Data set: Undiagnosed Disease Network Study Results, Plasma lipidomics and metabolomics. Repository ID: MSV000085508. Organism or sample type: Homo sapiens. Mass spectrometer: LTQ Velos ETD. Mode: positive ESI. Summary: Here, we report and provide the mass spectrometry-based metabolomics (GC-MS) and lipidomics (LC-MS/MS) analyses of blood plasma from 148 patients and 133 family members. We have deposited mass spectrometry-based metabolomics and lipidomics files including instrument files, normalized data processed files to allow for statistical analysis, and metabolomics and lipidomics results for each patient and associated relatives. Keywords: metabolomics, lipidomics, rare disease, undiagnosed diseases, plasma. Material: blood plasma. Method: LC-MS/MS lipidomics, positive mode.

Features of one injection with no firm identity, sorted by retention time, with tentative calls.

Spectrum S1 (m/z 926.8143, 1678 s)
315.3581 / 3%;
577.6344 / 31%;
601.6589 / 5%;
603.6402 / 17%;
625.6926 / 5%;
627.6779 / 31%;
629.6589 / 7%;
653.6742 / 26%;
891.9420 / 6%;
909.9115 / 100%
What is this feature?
Tentative composition C59H108NO6+.

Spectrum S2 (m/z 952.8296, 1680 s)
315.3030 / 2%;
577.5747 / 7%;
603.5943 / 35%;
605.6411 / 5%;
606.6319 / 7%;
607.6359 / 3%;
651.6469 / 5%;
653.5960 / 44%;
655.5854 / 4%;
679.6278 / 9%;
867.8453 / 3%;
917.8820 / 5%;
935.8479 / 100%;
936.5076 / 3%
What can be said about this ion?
The ion is C61H110NO6+. This scan alone may not settle the call. Much of the strong signal is not assigned to this ion.

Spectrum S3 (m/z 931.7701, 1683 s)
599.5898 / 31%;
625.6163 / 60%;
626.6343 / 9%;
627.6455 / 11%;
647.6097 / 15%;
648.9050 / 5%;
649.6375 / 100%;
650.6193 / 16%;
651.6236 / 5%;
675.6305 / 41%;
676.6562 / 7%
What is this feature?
The ion is C59H104NaO6+. This scan alone may not settle the call.

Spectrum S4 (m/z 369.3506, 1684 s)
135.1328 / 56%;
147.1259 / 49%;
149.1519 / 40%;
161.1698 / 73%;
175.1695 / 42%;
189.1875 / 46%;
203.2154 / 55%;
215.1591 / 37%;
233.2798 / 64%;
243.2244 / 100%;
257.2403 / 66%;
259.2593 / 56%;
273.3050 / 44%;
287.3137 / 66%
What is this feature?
Tentative composition C27H45+. This scan alone may not settle the call. Much of the strong signal is not assigned to this ion.

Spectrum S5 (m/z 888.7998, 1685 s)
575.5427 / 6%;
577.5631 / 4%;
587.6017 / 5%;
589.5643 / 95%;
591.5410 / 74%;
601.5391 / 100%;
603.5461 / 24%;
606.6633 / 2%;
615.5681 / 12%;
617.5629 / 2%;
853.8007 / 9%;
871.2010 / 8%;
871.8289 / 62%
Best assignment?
Tentative composition C56H106NO6+.

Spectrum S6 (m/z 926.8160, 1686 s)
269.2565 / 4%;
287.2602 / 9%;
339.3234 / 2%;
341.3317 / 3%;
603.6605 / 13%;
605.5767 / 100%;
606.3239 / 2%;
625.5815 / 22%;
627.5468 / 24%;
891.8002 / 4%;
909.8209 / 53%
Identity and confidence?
Tentative composition C59H108NO6+. This scan alone may not settle the call.

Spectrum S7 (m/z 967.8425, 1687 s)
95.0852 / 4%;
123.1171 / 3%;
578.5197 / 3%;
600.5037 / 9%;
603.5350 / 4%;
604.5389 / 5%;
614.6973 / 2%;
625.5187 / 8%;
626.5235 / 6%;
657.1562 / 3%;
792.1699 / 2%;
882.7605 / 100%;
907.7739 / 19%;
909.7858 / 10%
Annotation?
Tentative composition C61H111N2O6+. This ion alone may not settle the call.

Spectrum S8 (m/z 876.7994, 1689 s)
577.6277 / 100% [C40H81O+];
578.4726 / 10%;
603.6445 / 62% [C42H83O+];
604.5347 / 7%;
859.8892 / 13%;
860.8939 / 2%
Annotation?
Tentative composition C55H106NO6+.
